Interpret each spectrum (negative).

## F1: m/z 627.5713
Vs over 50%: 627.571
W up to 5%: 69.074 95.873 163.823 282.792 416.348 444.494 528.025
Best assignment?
Ion formula probably C42H75O3-. A better scan would help confirm this. RT = 1496 s Collision energy 21.5.

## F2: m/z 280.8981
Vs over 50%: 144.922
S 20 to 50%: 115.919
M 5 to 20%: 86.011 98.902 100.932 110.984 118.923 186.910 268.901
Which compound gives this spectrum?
Likely inorganic or metal-containing ion. RT = 1496 s Collision energy 21.5.

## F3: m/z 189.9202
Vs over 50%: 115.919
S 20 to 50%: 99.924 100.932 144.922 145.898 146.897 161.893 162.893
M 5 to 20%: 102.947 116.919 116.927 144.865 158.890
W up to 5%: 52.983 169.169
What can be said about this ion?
Likely inorganic or metal-containing ion. RT = 1497 s Collision energy 21.5.

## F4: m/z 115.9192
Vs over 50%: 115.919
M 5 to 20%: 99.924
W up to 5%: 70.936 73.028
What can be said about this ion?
Likely inorganic or metal-containing ion. A better scan would help confirm this. RT = 1498 s Collision energy 21.5.

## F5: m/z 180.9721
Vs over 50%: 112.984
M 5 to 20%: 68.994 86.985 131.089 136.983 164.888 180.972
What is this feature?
Likely inorganic or metal-containing ion. RT = 1495 s Collision energy 21.5.

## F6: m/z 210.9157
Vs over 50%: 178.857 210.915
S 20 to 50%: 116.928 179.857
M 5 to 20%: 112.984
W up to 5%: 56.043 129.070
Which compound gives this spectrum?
Likely inorganic or metal-containing ion. RT = 1496 s Collision energy 21.5.

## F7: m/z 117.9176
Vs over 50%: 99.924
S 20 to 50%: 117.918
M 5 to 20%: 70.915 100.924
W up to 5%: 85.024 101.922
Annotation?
Likely inorganic or metal-containing ion. A better scan would help confirm this. The spectrum may be mixed. RT = 1497 s Collision energy 21.5.

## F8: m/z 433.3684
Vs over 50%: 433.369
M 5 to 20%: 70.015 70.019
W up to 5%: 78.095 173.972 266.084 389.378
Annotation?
Ion formula probably C28H49O3-. A better scan would help confirm this. RT = 1499 s Collision energy 21.5.

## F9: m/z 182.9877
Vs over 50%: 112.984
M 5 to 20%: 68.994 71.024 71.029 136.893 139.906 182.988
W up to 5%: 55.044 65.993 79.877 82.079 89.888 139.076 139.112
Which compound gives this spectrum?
Likely inorganic or metal-containing ion. RT = 1498 s Collision energy 21.5.

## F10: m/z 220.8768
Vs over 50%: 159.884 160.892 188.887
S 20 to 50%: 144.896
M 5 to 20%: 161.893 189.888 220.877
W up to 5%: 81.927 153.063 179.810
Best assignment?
Likely inorganic or metal-containing ion. RT = 1500 s Collision energy 21.5.

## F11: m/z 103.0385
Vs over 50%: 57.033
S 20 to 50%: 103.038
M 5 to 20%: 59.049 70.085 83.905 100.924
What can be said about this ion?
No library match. No formula scored well. Mass differences fit CO2 to 59.049, CH2O2 to 57.033. RT = 1497 s Collision energy 21.5.

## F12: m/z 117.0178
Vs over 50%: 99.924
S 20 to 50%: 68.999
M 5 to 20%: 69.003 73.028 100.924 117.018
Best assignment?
Likely inorganic or metal-containing ion. The spectrum may be mixed. RT = 1496 s Collision energy 21.5.

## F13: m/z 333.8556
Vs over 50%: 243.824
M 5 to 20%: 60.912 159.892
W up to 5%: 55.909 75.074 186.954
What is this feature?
Likely inorganic or metal-containing ion. RT = 1496 s Collision energy 21.5.

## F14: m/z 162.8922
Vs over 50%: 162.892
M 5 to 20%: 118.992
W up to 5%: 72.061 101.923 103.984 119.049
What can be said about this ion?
Likely inorganic or metal-containing ion. A better scan would help confirm this. RT = 1497 s Collision energy 21.5.

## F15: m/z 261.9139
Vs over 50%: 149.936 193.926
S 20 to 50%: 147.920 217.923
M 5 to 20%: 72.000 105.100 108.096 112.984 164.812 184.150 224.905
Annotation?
Likely inorganic or metal-containing ion. RT = 1499 s Collision energy 21.5.

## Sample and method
Sample origin: Solanum lycopersicum
Instrument: Thermo Q Exactive Plus Orbitrap
Study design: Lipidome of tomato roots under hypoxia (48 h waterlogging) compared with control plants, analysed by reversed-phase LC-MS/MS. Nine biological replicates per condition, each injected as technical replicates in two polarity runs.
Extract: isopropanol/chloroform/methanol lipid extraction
Treatment: control (no waterlogging)
Material: roots
Method: C30 reversed phase, negative mode
Strain: Moneymaker
Project: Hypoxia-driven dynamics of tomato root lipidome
